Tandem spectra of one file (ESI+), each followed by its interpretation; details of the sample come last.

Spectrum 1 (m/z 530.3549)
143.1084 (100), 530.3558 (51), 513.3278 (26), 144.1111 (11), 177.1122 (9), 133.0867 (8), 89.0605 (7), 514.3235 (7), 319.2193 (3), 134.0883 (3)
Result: The ion is C24H52NO11+. This scan alone may not settle the call. Some main peaks are unassigned, so the spectrum may be mixed. It comes off at 256 s.

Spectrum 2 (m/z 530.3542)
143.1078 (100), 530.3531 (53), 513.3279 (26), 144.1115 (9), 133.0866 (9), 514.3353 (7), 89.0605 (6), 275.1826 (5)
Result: The ion is C24H52NO11+. This scan alone may not settle the call. It comes off at 257 s.

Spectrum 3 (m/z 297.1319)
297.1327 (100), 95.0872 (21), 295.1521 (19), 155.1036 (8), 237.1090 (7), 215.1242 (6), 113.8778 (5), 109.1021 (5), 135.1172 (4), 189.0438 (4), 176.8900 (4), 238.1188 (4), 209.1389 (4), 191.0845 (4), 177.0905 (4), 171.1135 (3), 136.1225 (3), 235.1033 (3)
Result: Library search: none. Formula: undetermined. Precursor loses C2H4O2 to 237.1090. Low-mass fragments fit 135.1172 C10H15+. It comes off at 257 s.

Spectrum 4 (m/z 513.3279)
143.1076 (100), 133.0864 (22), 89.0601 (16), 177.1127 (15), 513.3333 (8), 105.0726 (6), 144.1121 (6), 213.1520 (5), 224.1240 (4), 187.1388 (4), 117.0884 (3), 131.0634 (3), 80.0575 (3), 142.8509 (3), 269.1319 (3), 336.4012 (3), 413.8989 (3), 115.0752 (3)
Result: The ion is C24H49O11+. This scan alone may not settle the call. It comes off at 258 s.

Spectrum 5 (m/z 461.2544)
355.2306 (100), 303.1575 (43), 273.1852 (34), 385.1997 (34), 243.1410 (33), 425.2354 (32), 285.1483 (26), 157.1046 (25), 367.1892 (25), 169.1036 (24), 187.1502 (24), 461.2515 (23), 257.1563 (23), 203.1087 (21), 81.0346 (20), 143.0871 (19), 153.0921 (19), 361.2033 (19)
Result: Best ion formula, uncertain: C26H37O7+. This scan alone may not settle the call. Some main peaks are unassigned, so the spectrum may be mixed. It comes off at 258 s.

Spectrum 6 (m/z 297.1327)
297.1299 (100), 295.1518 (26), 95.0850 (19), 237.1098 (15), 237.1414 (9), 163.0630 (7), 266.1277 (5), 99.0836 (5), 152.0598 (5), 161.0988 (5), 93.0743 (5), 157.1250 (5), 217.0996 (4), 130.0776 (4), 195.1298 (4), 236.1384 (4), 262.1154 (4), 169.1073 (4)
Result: Best ion formula, uncertain: C13H22NaO6+. This scan alone may not settle the call. It comes off at 258 s.

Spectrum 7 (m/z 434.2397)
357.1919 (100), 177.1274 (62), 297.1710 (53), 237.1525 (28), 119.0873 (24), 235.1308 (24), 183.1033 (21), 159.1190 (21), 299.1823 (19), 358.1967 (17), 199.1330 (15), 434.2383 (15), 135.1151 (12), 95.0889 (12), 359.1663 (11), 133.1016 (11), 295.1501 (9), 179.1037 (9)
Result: Best ion formula, uncertain: C20H36NO9+. This scan alone may not settle the call. Confidence 0.84. It comes off at 258 s.
Peak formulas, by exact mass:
177.1274 = C12H17O+
183.1033 = C13H13N+•
199.1330 = C11H19O3+
297.1710 = C19H23NO2+•
357.1919 = C18H29O7+ (C2H7NO2 lost)
434.2383 = precursor

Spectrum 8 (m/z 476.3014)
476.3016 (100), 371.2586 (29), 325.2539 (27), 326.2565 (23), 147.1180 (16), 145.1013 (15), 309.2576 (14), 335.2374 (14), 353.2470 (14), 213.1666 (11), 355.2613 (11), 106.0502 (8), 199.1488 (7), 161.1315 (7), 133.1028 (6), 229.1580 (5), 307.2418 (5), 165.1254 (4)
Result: Ion C27H42NO6+, likely [M+H]+ of C27H41NO6; structure open. Likely class: Steroids and steroid derivatives. Confidence 0.75. It comes off at 259 s.
Peak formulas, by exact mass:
106.0502 = C3H8NO3+
145.1013 = C11H13+
161.1315 = C12H17+
199.1488 = C15H19+
229.1580 = C16H21O+
307.2418 = C23H31+
309.2576 = C23H33+
325.2539 = C23H33O+
335.2374 = C24H31O+
353.2470 = C24H33O2+
355.2613 = C24H35O2+
371.2586 = C24H35O3+
476.3016 = precursor

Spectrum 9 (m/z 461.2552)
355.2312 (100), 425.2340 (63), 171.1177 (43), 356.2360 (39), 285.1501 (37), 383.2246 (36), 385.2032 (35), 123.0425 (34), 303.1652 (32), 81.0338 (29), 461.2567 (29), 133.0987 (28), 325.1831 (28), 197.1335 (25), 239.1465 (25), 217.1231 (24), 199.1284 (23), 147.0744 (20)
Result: Best ion formula, uncertain: C26H37O7+. This scan alone may not settle the call. It comes off at 259 s.

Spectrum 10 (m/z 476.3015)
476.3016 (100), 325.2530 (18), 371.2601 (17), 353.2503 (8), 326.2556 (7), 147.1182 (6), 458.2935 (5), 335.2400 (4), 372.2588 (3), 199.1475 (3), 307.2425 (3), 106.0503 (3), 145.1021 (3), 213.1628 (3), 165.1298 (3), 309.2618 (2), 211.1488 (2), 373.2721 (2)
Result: Ion C27H42NO6+, likely [M+H]+ of C27H41NO6; structure open. It comes off at 260 s.

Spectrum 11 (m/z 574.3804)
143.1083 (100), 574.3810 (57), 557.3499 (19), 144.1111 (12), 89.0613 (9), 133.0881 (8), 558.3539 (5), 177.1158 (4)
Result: The ion is C26H56NO12+. This scan alone may not settle the call. Some main peaks are unassigned, so the spectrum may be mixed. It comes off at 260 s.

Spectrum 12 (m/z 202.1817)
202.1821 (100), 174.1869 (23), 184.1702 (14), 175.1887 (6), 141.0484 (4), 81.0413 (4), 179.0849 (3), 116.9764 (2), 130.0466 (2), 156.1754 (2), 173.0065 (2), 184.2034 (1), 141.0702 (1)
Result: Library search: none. Formula: undetermined. Precursor loses H2O to 184.1702, CO to 174.1869. Low-mass fragments fit 156.1754 C10H22N+. It comes off at 260 s.

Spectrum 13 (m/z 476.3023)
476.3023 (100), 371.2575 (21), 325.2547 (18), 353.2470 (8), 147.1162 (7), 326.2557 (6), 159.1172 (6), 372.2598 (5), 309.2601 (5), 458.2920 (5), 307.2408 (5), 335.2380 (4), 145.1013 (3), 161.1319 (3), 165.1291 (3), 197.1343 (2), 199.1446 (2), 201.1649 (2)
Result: Ion C27H42NO6+, likely [M+H]+ of C27H41NO6; structure open. Likely class: Steroids and steroid derivatives. Confidence 0.85. It comes off at 261 s.
Peak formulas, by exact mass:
145.1013 = C11H13+
147.1162 = C11H15+
159.1172 = C12H15+
161.1319 = C12H17+
307.2408 = C23H31+
335.2380 = C24H31O+
353.2470 = C24H33O2+
371.2575 = C24H35O3+
458.2920 = C27H40NO5+ (H2O lost)
476.3023 = precursor
Ranked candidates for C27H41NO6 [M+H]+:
10% CC(CCC(=O)NC(CO)C(=O)O)C1CCC2C3CCC4CC(=O)CCC4(C)C3CC(=O)C12C (in silico)
90% not listed

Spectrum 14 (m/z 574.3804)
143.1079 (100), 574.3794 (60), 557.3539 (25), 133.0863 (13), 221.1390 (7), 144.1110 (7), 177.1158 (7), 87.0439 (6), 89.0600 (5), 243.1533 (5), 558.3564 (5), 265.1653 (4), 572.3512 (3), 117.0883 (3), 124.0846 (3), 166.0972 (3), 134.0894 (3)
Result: The ion is C26H56NO12+. This scan alone may not settle the call. It comes off at 261 s.

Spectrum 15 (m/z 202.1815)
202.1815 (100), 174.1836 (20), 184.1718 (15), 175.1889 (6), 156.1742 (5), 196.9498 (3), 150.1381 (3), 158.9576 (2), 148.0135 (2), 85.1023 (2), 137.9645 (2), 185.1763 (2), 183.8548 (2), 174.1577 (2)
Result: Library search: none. Formula: undetermined. Precursor loses H2O to 184.1718. Low-mass fragments fit 156.1742 C10H22N+. It comes off at 261 s.

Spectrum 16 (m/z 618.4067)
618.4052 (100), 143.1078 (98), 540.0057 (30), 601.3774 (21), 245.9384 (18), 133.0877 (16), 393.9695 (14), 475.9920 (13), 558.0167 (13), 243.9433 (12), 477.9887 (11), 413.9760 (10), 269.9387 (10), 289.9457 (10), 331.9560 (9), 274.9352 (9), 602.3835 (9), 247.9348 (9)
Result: The ion is C28H60NO13+. This scan alone may not settle the call. It comes off at 262 s.

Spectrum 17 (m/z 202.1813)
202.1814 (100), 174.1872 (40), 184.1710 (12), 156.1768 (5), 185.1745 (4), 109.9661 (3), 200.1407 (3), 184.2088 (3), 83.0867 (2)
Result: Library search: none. Formula: undetermined. Precursor loses H2O to 184.1710, CO to 174.1872. It comes off at 262 s.

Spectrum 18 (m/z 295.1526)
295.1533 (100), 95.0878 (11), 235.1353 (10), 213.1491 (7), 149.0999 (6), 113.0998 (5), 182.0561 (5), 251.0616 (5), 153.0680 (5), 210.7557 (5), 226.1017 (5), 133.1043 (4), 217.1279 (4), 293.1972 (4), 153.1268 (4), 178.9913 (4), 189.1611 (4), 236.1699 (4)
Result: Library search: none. Formula: undetermined. It comes off at 262 s.

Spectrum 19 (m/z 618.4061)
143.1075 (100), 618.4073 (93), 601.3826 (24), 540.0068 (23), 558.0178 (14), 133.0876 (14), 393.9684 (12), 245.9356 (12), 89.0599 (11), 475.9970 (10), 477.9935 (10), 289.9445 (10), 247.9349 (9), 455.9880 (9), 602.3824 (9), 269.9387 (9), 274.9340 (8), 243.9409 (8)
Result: The ion is C28H60NO13+. This scan alone may not settle the call. It comes off at 262 s.

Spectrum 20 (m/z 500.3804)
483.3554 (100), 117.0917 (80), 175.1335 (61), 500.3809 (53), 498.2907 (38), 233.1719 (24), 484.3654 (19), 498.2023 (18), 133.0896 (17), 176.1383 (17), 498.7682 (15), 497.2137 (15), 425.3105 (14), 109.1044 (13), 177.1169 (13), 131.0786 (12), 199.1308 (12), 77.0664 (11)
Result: Best ion formula, uncertain: C24H54NO9+. It comes off at 262 s.

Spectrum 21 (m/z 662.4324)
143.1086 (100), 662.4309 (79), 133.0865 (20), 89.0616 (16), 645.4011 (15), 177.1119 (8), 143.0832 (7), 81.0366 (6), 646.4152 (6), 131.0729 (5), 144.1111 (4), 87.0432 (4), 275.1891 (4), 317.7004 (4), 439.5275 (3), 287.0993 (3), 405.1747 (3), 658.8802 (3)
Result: The ion is C30H64NO14+. This scan alone may not settle the call. Some main peaks are unassigned, so the spectrum may be mixed. It comes off at 263 s.

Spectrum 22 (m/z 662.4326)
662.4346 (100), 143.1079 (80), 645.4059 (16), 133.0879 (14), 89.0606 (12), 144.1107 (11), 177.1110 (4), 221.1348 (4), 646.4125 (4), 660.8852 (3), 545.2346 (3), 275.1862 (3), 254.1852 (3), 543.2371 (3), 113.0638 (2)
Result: The ion is C30H64NO14+. This scan alone may not settle the call. It comes off at 263 s.

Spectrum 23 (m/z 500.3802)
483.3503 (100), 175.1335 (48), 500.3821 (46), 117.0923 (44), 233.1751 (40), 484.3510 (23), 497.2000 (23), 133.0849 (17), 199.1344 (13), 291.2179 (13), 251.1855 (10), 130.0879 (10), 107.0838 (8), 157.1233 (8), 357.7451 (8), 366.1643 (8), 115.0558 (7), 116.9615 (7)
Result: Likely PPG (8), CC(O)COC(C)COC(C)COC(C)COC(C)COC(C)COC(C)COC(C)CO or a close isomer (C24H50O9, [M+NH4]+). Likely class: Organooxygen compounds. This scan alone may not settle the call. Confidence 0.86. It comes off at 263 s.
Peak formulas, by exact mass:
175.1335 = C9H19O3+
199.1344 = C14H17N+•
233.1751 = C12H25O4+
251.1855 = C12H27O5+
483.3503 = C24H51O9+ (NH3 lost)
500.3821 = precursor
Ranked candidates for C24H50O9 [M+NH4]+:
41% PPG (8), CC(O)COC(C)COC(C)COC(C)COC(C)COC(C)COC(C)COC(C)CO
7% CC(O)COC(C)COC(C)COC(C)COCC(C)OCC(C)OCC(C)OCC(C)O
3% OCCCOCCCOCCCOCCCOCCCOCCCOCCCOCCCO
49% not listed

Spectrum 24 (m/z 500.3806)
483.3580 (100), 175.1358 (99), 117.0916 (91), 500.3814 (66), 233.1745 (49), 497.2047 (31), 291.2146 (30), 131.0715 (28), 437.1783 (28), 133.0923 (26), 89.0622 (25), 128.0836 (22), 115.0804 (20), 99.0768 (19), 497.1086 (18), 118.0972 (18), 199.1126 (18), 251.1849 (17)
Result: Best ion formula, uncertain: C24H54NO9+. It comes off at 264 s.

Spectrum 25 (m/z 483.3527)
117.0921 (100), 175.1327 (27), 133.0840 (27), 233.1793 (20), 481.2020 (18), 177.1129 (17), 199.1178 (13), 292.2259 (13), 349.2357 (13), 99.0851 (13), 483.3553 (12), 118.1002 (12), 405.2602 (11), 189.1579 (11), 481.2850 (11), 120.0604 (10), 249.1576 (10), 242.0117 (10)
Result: Best ion formula, uncertain: C24H51O9+. This scan alone may not settle the call. It comes off at 264 s.

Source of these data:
Species: Homo sapiens
Instrument: maXis
Study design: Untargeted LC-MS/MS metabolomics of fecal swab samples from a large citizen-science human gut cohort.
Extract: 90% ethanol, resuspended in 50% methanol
Material: feces
Study: AmericanGut3K dataset
Keywords: Fecal
